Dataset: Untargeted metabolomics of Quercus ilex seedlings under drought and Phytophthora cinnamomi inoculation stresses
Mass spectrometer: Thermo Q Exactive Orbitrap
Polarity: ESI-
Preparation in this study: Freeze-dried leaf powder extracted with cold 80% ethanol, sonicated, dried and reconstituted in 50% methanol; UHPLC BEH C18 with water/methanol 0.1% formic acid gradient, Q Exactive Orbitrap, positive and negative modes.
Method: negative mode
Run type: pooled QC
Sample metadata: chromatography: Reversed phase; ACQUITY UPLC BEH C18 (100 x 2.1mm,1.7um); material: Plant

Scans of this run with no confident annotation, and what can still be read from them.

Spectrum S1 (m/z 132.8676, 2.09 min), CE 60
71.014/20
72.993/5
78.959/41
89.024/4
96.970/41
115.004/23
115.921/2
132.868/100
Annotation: No confident match or formula.

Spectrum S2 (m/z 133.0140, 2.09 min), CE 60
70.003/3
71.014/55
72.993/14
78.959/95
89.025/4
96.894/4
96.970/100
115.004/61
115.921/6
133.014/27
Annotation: The ion is C4H5O5-. The spectrum may be mixed.

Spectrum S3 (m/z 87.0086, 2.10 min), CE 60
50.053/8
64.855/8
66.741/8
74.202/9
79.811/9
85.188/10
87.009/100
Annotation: The ion is C3H3O3-. This scan alone may not settle the call.

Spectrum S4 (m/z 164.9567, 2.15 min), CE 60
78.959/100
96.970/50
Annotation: Tentatively dihydroxymethyl dihydrogen phosphate, O=P(O)(O)OC(O)O or a related isomer (CH5O6P, [M+Na-2H]-). This ion alone may not settle the call.
Peak formulas, by exact mass: 78.959 O3P- loss of CH3NaO3 | 96.970 H2O4P- loss of CHNaO2

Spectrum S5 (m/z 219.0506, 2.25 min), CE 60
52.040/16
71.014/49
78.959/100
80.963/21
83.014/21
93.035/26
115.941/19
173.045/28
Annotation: Tentative composition C8H11O7-. Some main peaks are unassigned, so the spectrum may be mixed.

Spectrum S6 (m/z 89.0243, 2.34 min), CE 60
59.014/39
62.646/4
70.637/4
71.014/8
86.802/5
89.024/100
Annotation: The ion is C3H5O3-. Likely class: Organooxygen compounds. Possibly formed in the source.
Peak formulas, by exact mass: 59.014 C2H3O2- loss of CH2O | 71.014 C3H3O2- loss of H2O | 89.024 C3H5O3- precursor

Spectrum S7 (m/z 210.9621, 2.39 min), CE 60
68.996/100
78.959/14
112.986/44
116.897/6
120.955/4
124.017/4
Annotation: Tentative composition C2H5NaO8P-. This ion alone may not settle the call.
Peak formulas, by exact mass: 68.996 CH2NaO2- | 78.959 O3P- | 112.986 C2H2NaO4- loss of H3PO4

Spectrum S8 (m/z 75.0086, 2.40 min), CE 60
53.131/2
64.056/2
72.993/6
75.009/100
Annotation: The ion is C2H3O3-. This scan alone may not settle the call.

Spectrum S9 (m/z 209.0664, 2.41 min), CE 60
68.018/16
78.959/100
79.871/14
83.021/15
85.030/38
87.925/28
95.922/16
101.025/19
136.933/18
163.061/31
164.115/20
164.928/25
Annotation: The ion is C7H13O7-. Some main peaks are unassigned, so the spectrum may be mixed.

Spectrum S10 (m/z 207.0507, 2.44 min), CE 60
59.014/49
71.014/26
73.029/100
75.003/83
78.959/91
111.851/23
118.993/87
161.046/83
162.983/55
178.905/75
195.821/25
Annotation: The ion is C7H11O7-. Some main peaks are unassigned, so the spectrum may be mixed.

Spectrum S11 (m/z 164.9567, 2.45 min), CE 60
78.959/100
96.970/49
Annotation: Tentatively dihydroxymethyl dihydrogen phosphate, O=P(O)(O)OC(O)O or a related isomer (CH5O6P, [M+Na-2H]-). This ion alone may not settle the call.
Peak formulas, by exact mass: 78.959 O3P- loss of CH3NaO3 | 96.970 H2O4P- loss of CHNaO2

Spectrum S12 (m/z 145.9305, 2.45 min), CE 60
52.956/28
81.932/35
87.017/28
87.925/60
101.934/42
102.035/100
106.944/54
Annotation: Reads as inorganic or metal-containing ion.

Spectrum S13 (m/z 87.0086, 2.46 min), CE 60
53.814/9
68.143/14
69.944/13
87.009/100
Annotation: Tentative composition C3H3O3-. This scan alone may not settle the call.

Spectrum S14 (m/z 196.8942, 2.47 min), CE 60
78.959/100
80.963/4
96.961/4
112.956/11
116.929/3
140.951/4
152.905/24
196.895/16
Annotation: Reads as inorganic or metal-containing ion.

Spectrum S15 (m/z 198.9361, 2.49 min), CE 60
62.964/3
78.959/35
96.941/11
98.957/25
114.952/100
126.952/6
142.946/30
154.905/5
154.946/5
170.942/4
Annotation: Reads as inorganic or metal-containing ion.

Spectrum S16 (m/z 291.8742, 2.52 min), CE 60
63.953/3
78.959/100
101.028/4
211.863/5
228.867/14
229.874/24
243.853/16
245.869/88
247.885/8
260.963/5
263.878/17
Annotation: Reads as inorganic or metal-containing ion.

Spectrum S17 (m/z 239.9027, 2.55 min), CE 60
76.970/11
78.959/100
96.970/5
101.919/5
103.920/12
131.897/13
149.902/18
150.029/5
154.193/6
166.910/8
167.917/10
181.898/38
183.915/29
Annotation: Reads as inorganic or metal-containing ion.

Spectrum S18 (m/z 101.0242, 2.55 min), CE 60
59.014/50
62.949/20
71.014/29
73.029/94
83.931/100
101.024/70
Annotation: The ion is C4H5O3-. Possibly formed in the source.
Peak formulas, by exact mass: 59.014 C2H3O2- loss of C2H2O | 71.014 C3H3O2- loss of CH2O | 73.029 C3H5O2- loss of CO | 101.024 C4H5O3- precursor

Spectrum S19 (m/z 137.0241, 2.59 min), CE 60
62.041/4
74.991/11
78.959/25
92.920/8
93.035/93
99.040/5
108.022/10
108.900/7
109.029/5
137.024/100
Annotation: Ranked ion formulas (unconfirmed): C7H5O3-, score 0.91. Under C7H5O3-: fragment formulas: 109.029 C6H5O2-, 93.035 C6H5O-. Losses from the precursor: CO2 to 93.035.
